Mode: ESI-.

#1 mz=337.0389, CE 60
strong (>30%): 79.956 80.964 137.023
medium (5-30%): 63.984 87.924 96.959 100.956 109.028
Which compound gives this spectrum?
C15H13O7S-; most likely C15H14O7S as [M-H]-. No structure assigned. Much of the strong signal is not assigned to this ion. Retention 3.7 min.

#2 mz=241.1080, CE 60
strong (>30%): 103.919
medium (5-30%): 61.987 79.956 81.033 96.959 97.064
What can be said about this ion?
Reads as inorganic or metal-containing ion. (p = 0.80). Retention 3.1 min.

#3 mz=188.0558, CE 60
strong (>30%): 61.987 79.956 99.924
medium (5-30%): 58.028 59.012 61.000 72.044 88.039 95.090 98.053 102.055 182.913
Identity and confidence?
Best ion formula, uncertain: C7H10NO5-. This scan alone may not settle the call. Much of the strong signal is not assigned to this ion. Retention 2.7 min.

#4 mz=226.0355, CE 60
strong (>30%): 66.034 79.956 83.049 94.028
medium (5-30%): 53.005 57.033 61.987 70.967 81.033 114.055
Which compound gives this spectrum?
Reads as inorganic or metal-containing ion. This scan alone may not settle the call. (p = 0.78). Retention 2.8 min.

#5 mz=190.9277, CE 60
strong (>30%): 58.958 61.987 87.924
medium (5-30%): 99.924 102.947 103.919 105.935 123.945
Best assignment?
Reads as inorganic or metal-containing ion. (p = 0.80). Retention 1.9 min.

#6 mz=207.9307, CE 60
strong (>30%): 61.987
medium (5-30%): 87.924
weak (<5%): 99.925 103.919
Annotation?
Reads as inorganic or metal-containing ion. (p = 0.80). Retention 1.8 min.

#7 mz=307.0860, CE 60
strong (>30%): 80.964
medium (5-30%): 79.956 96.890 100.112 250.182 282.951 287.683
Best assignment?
Composition C12H19O7S-; not identified further. This scan alone may not settle the call. Much of the strong signal is not assigned to this ion. The spectrum may be mixed. Retention 2.9 min.

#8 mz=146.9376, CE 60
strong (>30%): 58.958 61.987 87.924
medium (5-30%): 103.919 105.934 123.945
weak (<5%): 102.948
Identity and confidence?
Reads as inorganic or metal-containing ion. (p = 0.80). Retention 2.2 min.

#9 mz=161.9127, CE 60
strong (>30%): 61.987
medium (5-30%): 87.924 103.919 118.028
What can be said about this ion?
Reads as inorganic or metal-containing ion. This scan alone may not settle the call. (p = 0.78). Retention 2.3 min.

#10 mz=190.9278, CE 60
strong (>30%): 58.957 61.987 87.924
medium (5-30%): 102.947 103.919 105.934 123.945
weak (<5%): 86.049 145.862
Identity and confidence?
Reads as inorganic or metal-containing ion. (p = 0.80). Retention 2.1 min.

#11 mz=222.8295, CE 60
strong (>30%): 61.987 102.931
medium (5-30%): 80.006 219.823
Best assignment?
Reads as inorganic or metal-containing ion. (p = 0.65). Retention 2.0 min.

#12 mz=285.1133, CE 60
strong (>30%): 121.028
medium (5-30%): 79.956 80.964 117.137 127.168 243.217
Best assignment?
Best ion formula, uncertain: C17H17O4-. Much of the strong signal is not assigned to this ion. Retention 3.7 min.

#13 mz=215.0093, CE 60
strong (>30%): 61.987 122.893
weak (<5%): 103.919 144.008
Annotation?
Reads as inorganic or metal-containing ion. (p = 0.80). Retention 1.8 min.

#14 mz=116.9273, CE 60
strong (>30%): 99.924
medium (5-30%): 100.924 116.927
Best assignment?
Reads as inorganic or metal-containing ion. (p = 0.65). Retention 3.7 min.

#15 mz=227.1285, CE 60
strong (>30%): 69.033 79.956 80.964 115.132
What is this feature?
Best ion formula, uncertain: C12H19O4-. This ion alone may not settle the call. Much of the strong signal is not assigned to this ion. Retention 3.2 min.

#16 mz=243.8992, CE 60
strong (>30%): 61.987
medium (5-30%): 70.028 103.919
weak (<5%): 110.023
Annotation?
Reads as inorganic or metal-containing ion. (p = 0.80) The spectrum may be mixed. Retention 2.1 min.

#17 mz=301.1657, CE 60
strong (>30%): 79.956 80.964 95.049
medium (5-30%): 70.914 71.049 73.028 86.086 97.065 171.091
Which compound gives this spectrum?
Composition C15H25O6-; not identified further. This scan alone may not settle the call. Much of the strong signal is not assigned to this ion. Retention 3.6 min.

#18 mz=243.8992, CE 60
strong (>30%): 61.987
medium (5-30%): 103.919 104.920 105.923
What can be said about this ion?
Reads as inorganic or metal-containing ion. (p = 0.80). Retention 1.9 min.

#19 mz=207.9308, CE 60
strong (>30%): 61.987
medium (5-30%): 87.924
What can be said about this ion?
Reads as inorganic or metal-containing ion. (p = 0.65). Retention 2.3 min.

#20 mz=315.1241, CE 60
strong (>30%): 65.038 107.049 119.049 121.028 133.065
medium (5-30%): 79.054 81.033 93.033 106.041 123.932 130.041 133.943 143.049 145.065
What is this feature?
Composition C18H19O5-; not identified further. Retention 3.7 min.

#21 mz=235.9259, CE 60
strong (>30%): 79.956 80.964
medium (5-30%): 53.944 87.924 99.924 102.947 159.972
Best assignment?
Reads as inorganic or metal-containing ion. (p = 0.80). Retention 2.2 min.

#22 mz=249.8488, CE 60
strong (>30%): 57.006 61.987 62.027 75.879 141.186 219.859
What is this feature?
Reads as inorganic or metal-containing ion. This scan alone may not settle the call. (p = 0.78). Retention 2.0 min.

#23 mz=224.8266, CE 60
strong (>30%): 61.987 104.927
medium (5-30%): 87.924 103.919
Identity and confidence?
Reads as inorganic or metal-containing ion. (p = 0.80). Retention 2.0 min.

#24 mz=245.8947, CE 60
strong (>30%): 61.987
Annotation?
Reads as inorganic or metal-containing ion. This scan alone may not settle the call. (p = 0.78). Retention 1.9 min.

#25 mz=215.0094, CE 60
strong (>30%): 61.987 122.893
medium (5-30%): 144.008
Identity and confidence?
Reads as inorganic or metal-containing ion. (p = 0.80). Retention 2.1 min.

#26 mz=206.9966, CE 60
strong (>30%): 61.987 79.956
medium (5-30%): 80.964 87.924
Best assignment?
Best ion formula, uncertain: C6H7O6S-. Retention 2.7 min.

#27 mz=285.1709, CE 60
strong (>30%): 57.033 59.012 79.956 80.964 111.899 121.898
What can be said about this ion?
Best ion formula, uncertain: C15H25O5-. Much of the strong signal is not assigned to this ion. Retention 3.3 min.

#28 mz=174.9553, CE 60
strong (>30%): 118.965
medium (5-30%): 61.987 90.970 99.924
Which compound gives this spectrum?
Reads as inorganic or metal-containing ion. (p = 0.80). Retention 2.1 min.

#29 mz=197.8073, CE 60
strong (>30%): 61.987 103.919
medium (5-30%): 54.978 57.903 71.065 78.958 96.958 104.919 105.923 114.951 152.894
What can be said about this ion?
Reads as inorganic or metal-containing ion. (p = 0.80) The spectrum may be mixed. Retention 2.1 min.

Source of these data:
Species: Rattus norvegicus
Acquired on: Thermo Q Exactive Orbitrap
Health: healthy control
Material: feces
Treatment: normal saline (control)
Sample: sample source: normal saline; concentration: 0.90%; duration: 2 weeks
Data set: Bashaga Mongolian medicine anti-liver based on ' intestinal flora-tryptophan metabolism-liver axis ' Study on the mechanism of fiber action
